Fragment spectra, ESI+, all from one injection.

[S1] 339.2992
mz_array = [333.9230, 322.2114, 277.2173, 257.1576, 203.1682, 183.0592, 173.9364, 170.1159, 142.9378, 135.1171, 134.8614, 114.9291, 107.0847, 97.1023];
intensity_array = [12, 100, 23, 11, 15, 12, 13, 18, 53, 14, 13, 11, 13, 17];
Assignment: The ion is C20H39N2O2+. A better scan would help confirm this. Eluted at 696 s.

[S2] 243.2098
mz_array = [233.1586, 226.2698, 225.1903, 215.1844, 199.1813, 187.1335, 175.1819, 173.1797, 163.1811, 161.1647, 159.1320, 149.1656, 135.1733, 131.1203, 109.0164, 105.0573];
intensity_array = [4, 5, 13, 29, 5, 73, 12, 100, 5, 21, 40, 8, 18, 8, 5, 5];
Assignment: Best ion formula, uncertain: C18H27+. Another ion of the same compound would help confirm this. Some main peaks are unassigned, so the spectrum may be mixed. Eluted at 698 s.

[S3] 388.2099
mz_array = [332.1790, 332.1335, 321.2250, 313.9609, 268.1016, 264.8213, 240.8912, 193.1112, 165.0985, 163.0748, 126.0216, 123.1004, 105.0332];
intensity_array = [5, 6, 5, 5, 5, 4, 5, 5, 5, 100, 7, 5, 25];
assignment = ["", "", "", "", "", "", "", "", "", "C10H11O2+", "", "", "C7H5O+"]
Assignment: The ion is C22H30NO5+. A better scan would help confirm this. Eluted at 700 s.

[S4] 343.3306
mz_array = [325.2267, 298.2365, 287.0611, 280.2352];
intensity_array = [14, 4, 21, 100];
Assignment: Best ion formula, uncertain: C20H43N2O2+. A better scan would help confirm this. Some main peaks are unassigned, so the spectrum may be mixed. Eluted at 704 s.

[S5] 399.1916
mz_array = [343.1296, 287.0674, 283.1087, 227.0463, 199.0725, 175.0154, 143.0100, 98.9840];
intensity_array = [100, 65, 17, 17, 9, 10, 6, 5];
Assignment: Tentative formulas, best first: C20H32O6P+ (score 0.57, explains 98%); C25H28NaO3+ (score 0.09, explains 98%). If right, neutral C20H31O6P, [M+H]+. Assuming C20H32O6P+: fragment formulas: 343.1296 C16H24O6P+, 287.0674 C12H16O6P+, 283.1087 C14H20O4P+, 227.0463 C10H12O4P+, 199.0725 C6H16O5P+, 175.0154 C6H8O4P+, 143.0100 C2H8O5P+, 98.9840 H4O4P+. Neutral losses: C4H8 to 343.1296. Eluted at 707 s.

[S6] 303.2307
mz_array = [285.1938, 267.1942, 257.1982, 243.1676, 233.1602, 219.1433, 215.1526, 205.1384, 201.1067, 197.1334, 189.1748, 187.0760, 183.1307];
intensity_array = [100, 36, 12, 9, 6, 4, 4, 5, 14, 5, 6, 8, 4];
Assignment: The ion is C20H31O2+. A better scan would help confirm this. Some main peaks are unassigned, so the spectrum may be mixed. Eluted at 712 s.

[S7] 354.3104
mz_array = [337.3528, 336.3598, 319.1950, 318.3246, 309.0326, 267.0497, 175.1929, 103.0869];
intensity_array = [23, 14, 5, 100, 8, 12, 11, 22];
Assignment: Likely siloxane background ion. A better scan would help confirm this. Eluted at 723 s.

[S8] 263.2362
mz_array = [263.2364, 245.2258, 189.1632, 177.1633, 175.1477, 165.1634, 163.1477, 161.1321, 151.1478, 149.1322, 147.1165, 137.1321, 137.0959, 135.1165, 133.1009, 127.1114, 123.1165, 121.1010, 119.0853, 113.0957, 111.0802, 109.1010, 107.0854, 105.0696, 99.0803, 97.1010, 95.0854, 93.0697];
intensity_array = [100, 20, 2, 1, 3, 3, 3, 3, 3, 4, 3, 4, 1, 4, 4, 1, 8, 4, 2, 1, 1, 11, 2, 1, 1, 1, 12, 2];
assignment = ["precursor", "C18H29+ (loss of H2O)", "C14H21+ (loss of C4H10O)", "C13H21+ (loss of C5H10O)", "C13H19+ (loss of C5H12O)", "C12H21+ (loss of C6H10O)", "C12H19+", "C12H17+", "C11H19+", "C11H17+", "C11H15+", "C10H17+", "C9H13O+", "C10H15+", "C10H13+", "C8H15O+", "C9H15+", "C9H13+", "C9H11+", "C7H13O+", "C7H11O+", "C8H13+", "C8H11+", "C8H9+", "C6H11O+", "C7H13+", "C7H11+", "C7H9+"]
Assignment: The ion is C18H31O+. Eluted at 727 s.

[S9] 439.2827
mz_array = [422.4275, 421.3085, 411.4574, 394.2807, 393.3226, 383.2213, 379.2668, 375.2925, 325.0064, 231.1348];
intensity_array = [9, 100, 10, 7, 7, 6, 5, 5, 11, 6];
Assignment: Best ion formula, uncertain: C28H39O4+. A better scan would help confirm this. Some main peaks are unassigned, so the spectrum may be mixed. Eluted at 734 s.

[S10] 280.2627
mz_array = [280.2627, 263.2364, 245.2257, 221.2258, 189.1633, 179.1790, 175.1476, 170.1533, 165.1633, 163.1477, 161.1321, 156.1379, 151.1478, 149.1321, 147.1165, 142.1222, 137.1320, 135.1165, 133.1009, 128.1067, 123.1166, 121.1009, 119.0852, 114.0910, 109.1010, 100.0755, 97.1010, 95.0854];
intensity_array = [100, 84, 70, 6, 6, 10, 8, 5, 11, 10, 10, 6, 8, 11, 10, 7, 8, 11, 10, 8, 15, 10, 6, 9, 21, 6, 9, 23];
assignment = ["precursor", "C18H31O+ (loss of NH3)", "C18H29+ (loss of H2O + NH3)", "C16H29+ (loss of C2H5NO)", "", "C13H23+", "", "C10H20NO+", "C12H21+", "C12H19+", "", "C9H18NO+", "C11H19+", "C11H17+", "C11H15+", "C8H16NO+", "C10H17+", "C10H15+", "C10H13+", "C7H14NO+", "C9H15+", "C9H13+", "C9H11+", "C6H12NO+", "C8H13+", "C5H10NO+", "C7H13+", "C7H11+"]
Assignment: Likely formula C18H33NO ([M+H]+, ion C18H34NO+). Class: Fatty Acyls. Eluted at 735 s.

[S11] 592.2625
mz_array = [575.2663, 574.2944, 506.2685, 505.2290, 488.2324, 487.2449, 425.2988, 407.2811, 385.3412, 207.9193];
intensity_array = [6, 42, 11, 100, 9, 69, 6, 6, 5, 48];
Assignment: The ion is C28H44NNaO9P+. A better scan would help confirm this. Eluted at 737 s.

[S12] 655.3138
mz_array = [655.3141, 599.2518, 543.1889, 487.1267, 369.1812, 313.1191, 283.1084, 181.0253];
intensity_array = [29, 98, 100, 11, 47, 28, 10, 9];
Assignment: Tentative formulas, best first: C40H44N2NaO5+ (score 0.23, explains 97%). Neutral losses: C4H8 to 599.2518. Eluted at 738 s.

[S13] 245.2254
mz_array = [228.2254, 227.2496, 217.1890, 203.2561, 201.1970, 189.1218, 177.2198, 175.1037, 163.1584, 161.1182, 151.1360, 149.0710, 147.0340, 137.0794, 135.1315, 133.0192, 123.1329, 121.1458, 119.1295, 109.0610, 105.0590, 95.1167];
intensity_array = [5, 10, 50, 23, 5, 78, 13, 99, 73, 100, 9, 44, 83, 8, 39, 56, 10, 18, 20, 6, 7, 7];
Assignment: The ion is C18H29+. A better scan would help confirm this. Some main peaks are unassigned, so the spectrum may be mixed. Eluted at 748 s.

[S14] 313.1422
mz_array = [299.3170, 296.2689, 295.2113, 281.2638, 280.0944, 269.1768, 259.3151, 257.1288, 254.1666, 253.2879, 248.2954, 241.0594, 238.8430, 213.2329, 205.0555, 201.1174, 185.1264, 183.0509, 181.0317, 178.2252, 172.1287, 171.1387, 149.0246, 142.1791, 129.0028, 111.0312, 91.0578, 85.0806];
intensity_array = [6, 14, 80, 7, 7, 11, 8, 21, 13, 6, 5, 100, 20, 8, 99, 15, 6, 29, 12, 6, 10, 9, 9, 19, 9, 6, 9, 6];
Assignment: Best ion formula, uncertain: C19H21O4+. Some main peaks are unassigned, so the spectrum may be mixed. Eluted at 749 s.

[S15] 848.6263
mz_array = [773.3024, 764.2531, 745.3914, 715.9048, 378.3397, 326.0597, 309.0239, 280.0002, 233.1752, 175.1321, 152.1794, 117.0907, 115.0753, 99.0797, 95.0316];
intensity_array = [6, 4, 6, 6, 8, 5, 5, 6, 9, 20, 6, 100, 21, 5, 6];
assignment = ["", "", "", "", "", "", "", "", "C12H25O4+", "C9H19O3+", "", "C6H13O2+", "C6H11O2+", "C6H11O+", ""]
Assignment: Likely CC(O)COC(C)COC(C)COC(C)COC(C)COC(C)COC(C)COC(C)COC(C)COC(C)COC(C)COC(C)COC(C)COC(C)CO (C42H86O15, [M+NH4]+). Eluted at 749 s.
Ranked candidates for C42H86O15 [M+NH4]+: CC(O)COC(C)COC(C)COC(C)COC(C)COC(C)COC(C)COC(C)COC(C)COC(C)COC(C)COC(C)COC(C)COC(C)CO, p=0.75; none of these, p=0.25

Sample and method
Sample origin: Mus musculus
Instrument: LTQ Orbitrap Velos
Study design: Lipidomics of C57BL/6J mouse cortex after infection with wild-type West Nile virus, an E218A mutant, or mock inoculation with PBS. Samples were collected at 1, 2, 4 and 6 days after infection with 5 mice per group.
Treatment: mock (PBS)
Extract: MPLEx chloroform/methanol, lipid phase
Material: brain cortex
Strain: C57BL/6J
Time: 2 days
Method: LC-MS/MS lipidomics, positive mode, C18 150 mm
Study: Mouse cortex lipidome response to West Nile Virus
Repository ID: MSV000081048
